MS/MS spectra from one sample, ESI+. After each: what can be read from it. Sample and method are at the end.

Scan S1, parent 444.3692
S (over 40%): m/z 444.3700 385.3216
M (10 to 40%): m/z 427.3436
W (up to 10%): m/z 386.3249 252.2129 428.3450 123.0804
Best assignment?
Precursor loses NH3 to 427.3436. Elutes at 5.6 min.

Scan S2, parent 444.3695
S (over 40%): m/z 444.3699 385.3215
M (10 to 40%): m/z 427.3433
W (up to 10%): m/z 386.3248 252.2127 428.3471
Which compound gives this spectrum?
Precursor loses NH3 to 427.3433. Elutes at 5.5 min.

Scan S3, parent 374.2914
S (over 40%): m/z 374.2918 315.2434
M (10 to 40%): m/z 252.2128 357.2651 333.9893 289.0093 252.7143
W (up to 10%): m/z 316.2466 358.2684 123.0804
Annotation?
Precursor loses NH3 to 357.2651. Low-mass fragments fit 123.0804 C8H11O+. Elutes at 5.4 min.

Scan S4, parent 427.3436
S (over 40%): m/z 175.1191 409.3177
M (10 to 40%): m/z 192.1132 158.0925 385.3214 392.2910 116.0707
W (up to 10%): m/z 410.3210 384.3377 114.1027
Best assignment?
Low-mass fragments fit 158.0925 C6H12N3O2+, 116.0707 C5H10NO2+, 114.1027 C5H12N3+. Elutes at 5.6 min.

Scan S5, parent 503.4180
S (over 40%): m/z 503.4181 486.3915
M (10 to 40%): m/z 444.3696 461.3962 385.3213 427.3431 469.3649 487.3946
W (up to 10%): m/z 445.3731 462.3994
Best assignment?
Precursor loses NH3 to 486.3915. Candidate ion formulas, none certain: C26H55N4O5+ (63% of fragment height). Elutes at 5.6 min.

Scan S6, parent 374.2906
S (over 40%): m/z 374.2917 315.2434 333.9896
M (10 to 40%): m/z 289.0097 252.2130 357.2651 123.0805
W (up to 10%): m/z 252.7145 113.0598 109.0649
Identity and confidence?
Precursor loses NH3 to 357.2651. Low-mass fragments fit 123.0805 C8H11O+, 113.0598 C6H9O2+, 109.0649 C7H9O+. Elutes at 5.7 min.

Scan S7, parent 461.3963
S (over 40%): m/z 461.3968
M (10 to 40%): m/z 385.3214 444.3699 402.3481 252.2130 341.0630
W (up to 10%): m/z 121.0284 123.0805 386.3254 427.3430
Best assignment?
Precursor loses NH3 to 444.3699. Low-mass fragments fit 123.0805 C8H11O+. Elutes at 5.6 min.

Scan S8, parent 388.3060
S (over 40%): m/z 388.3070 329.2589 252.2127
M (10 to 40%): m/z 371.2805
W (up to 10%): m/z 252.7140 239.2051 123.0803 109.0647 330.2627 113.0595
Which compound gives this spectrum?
Precursor loses NH3 to 371.2805. Low-mass fragments fit 123.0803 C8H11O+, 113.0595 C6H9O2+, 109.0647 C7H9O+. Elutes at 5.5 min.

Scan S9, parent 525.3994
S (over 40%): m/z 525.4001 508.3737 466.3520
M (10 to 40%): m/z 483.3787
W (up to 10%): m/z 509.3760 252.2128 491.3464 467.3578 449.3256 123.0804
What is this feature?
Precursor loses NH3 to 508.3737. Candidate ion formulas, none certain: C28H53N4O5+ (69% of fragment height). Assuming C28H53N4O5+: main product ions: 508.3737 C28H50N3O5+, 483.3787 C27H51N2O5+, 466.3520 C27H48NO5+, 123.0804 C8H11O+. Elutes at 5.6 min.

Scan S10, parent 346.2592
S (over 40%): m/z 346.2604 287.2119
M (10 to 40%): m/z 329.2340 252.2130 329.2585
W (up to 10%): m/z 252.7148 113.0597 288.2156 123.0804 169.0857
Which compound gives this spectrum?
Best ion formula, uncertain: C18H36NO5+. This spectrum alone may not be enough to confirm it. Elutes at 5.5 min.

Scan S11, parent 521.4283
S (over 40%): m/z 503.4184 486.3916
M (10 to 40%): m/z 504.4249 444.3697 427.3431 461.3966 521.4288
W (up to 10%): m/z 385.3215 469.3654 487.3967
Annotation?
Precursor loses H2O to 503.4184, H2O + NH3 to 486.3916. Elutes at 5.6 min.

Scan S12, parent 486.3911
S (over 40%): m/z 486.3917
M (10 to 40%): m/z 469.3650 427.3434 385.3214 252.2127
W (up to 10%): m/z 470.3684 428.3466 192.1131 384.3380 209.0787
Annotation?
Precursor loses NH3 to 469.3650. Candidate ion formulas, none certain: C26H52N3O5+ (53% of fragment height). Assuming C26H52N3O5+: main product ions: 469.3650 C26H49N2O5+, 427.3434 C25H47O5+, 385.3214 C25H41N2O+, 384.3380 C25H42N3+, 192.1131 C10H14N3O+. Elutes at 5.5 min.

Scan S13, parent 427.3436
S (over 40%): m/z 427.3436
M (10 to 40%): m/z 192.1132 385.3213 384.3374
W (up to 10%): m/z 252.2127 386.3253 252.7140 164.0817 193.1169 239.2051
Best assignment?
Precursor loses HNCO to 384.3374. Candidate ion formulas, none certain: C26H43N4O+ (66% of fragment height). Elutes at 5.4 min.

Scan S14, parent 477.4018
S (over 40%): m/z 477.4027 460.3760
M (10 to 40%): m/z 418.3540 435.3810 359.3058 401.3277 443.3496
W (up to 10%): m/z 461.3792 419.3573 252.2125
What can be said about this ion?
Precursor loses NH3 to 460.3760. Candidate ion formulas, none certain: C24H53N4O5+ (66% of fragment height). Elutes at 5.6 min.

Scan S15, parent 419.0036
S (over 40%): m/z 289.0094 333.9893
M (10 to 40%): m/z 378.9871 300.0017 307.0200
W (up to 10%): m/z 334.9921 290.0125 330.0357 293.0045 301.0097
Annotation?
Likely iron adduct ion: FeC17H15O9+. Elutes at 4.8 min.

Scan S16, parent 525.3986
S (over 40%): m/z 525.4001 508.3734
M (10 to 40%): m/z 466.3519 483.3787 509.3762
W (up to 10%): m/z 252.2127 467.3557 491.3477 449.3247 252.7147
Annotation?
Precursor loses NH3 to 508.3734. Candidate ion formulas, none certain: C26H54N4NaO5+ (63% of fragment height). Elutes at 5.5 min.

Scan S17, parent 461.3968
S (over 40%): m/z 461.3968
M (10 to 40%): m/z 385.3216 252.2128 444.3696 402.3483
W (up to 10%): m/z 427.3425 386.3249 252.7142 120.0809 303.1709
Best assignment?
Precursor loses NH3 to 444.3696. Low-mass fragments fit 120.0809 C8H10N+. Elutes at 5.5 min.

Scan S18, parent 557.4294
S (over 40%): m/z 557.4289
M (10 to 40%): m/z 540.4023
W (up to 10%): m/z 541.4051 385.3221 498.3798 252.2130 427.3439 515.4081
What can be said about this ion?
Precursor loses NH3 to 540.4023. Candidate ion formulas, none certain: C32H58N2NaO4+ (66% of fragment height); C32H56F3N2O2+ (69% of fragment height). The first would be C32H58N2O4 as [M+Na]+. Assuming C32H58N2NaO4+: fragments: 540.4023 C32H55NNaO4+, 515.4081 C31H56NaO4+, 385.3221 C25H41N2O+. Elutes at 5.7 min.

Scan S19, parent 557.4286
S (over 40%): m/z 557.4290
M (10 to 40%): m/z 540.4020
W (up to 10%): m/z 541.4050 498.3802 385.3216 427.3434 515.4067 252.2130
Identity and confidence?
Precursor loses NH3 to 540.4020. Candidate ion formulas, none certain: C32H58N2NaO4+ (67% of fragment height); C32H56F3N2O2+ (76% of fragment height). The first would be C32H58N2O4 as [M+Na]+. Assuming C32H58N2NaO4+: peaks explained: 540.4020 C32H55NNaO4+, 515.4067 C31H56NaO4+, 385.3216 C25H41N2O+. Elutes at 5.5 min.

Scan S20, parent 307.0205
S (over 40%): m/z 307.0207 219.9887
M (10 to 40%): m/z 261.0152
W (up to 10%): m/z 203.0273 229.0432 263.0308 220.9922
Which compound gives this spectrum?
Tentatively O=C(O)C1CSC(c2csc(-c3ccccc3O)n2)=N1 (C13H10N2O3S2, [M+H]+). Elutes at 5.1 min.
Peaks: 203.0273 C10H7N2OS+ | 219.9887 C10H6NOS2+ (C3H5NO2 lost) | 229.0432 C12H9N2OS+ (CH2O2S lost) | 261.0152 C12H9N2OS2+ (CH2O2 lost) | 263.0308 C12H11N2OS2+ (CO2 lost) | 307.0207 precursor
Chance of each structure for C13H10N2O3S2 [M+H]+: O=C(O)C1CSC(c2csc(-c3ccccc3O)n2)=N1 (0.54) | C=COc1ccc2nc(C3=NC(C(=O)O)CS3)sc2c1 (0.06) | O=C(O)C1CSC(C=Cc2nc3ccc(O)cc3s2)=N1 (0.03) | other (0.37)

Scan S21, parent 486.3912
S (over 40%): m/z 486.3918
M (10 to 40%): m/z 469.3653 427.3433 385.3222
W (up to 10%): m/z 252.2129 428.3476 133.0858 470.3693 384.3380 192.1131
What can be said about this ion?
Precursor loses NH3 to 469.3653. Candidate ion formulas, none certain: C26H52N3O5+ (58% of fragment height). Assuming C26H52N3O5+: assigned ions: 469.3653 C26H49N2O5+, 427.3433 C25H47O5+, 385.3222 C25H41N2O+, 384.3380 C25H42N3+, 192.1131 C10H14N3O+. Elutes at 5.7 min.

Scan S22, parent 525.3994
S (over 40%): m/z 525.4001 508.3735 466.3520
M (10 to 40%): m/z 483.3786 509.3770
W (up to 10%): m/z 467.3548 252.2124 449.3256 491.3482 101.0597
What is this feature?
Precursor loses NH3 to 508.3735. Low-mass fragments fit 101.0597 C5H9O2+. Candidate ion formulas, none certain: C28H53N4O5+ (68% of fragment height). Elutes at 5.7 min.

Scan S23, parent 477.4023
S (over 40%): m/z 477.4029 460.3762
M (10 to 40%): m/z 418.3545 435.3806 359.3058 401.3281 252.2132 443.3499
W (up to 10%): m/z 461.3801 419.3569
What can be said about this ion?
Precursor loses NH3 to 460.3762. Elutes at 5.6 min.

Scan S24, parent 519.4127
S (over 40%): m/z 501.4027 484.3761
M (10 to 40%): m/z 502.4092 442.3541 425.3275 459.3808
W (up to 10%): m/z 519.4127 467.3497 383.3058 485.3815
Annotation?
Precursor loses H2O to 501.4027, H2O + NH3 to 484.3761. Elutes at 5.2 min.

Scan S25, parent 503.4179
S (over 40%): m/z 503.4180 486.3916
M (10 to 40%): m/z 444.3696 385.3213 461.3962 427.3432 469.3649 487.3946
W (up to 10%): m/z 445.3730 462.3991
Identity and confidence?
Precursor loses NH3 to 486.3916. Candidate ion formulas, none certain: C26H55N4O5+ (66% of fragment height). The first would be C26H54N4O5 as [M+H]+. Assuming C26H55N4O5+: peaks explained: 486.3916 C26H52N3O5+, 461.3962 C25H53N2O5+, 444.3696 C25H50NO5+, 385.3213 C25H41N2O+. Elutes at 5.4 min.

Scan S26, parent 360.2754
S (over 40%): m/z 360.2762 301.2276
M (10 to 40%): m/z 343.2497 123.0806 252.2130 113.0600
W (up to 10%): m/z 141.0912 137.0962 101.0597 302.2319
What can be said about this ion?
Precursor loses NH3 to 343.2497. Low-mass fragments fit 141.0912 C8H13O2+, 137.0962 C9H13O+, 123.0806 C8H11O+, 113.0600 C6H9O2+, 101.0597 C5H9O2+. Elutes at 5.7 min.

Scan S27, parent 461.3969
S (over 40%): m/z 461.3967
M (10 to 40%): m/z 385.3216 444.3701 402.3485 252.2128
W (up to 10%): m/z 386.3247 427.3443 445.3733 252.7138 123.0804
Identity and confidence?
Precursor loses NH3 to 444.3701. Low-mass fragments fit 123.0804 C8H11O+. Elutes at 5.4 min.

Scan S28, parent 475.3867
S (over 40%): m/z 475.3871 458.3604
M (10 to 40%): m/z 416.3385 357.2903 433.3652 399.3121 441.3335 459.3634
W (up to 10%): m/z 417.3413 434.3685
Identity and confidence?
Precursor loses NH3 to 458.3604. Candidate ion formulas, none certain: C24H51N4O5+ (68% of fragment height). Elutes at 4.9 min.

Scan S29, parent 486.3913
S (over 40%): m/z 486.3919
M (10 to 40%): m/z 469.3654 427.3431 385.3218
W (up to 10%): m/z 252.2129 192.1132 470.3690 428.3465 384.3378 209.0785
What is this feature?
Precursor loses NH3 to 469.3654. Candidate ion formulas, none certain: C26H52N3O5+ (55% of fragment height). Assuming C26H52N3O5+: fragments: 469.3654 C26H49N2O5+, 427.3431 C25H47O5+, 385.3218 C25H41N2O+, 384.3378 C25H42N3+, 192.1132 C10H14N3O+. Elutes at 5.6 min.

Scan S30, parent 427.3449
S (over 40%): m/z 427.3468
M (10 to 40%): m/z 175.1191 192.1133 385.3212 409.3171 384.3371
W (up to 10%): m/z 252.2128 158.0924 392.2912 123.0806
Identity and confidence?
Low-mass fragments fit 158.0924 C6H12N3O2+, 123.0806 C8H11O+. Elutes at 5.7 min.

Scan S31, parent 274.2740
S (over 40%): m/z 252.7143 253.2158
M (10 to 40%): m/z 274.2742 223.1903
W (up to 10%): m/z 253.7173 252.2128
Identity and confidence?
Best ion formula, uncertain: C16H36NO2+. Much of the strong signal is not assigned to this ion. Elutes at 5.7 min.

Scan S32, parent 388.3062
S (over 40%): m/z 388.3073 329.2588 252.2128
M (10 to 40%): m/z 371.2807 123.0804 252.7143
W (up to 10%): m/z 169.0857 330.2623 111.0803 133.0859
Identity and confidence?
Precursor loses NH3 to 371.2807. Low-mass fragments fit 133.0859 C6H13O3+, 123.0804 C8H11O+, 111.0803 C7H11O+. Elutes at 5.7 min.

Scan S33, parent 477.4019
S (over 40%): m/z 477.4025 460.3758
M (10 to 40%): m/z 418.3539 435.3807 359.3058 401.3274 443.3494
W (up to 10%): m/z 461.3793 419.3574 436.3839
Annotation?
Precursor loses NH3 to 460.3758. Candidate ion formulas, none certain: C24H53N4O5+ (65% of fragment height). Elutes at 5.4 min.

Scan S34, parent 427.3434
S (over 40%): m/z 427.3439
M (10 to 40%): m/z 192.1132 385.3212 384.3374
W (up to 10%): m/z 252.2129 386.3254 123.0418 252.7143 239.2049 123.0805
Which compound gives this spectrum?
Precursor loses HNCO to 384.3374. Candidate ion formulas, none certain: C26H43N4O+ (64% of fragment height). The first would be C26H42N4O as [M+H]+. Assuming C26H43N4O+: main product ions: 385.3212 C25H41N2O+, 384.3374 C25H42N3+, 192.1132 C10H14N3O+, 123.0805 C8H11O+. Elutes at 5.5 min.

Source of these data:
Organism or sample type: Pseudomonas sp. GV086
Instrument: Q Exactive
Method: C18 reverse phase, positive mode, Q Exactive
Material: culture supernatant
Medium: R2A
Extract: methanol-water (1:1)
Strain: Pseudomonas sp. GV086
Data set: Populus trees 153 microbial isolates
Keywords: Populus tree, Plant-microbiome
MassIVE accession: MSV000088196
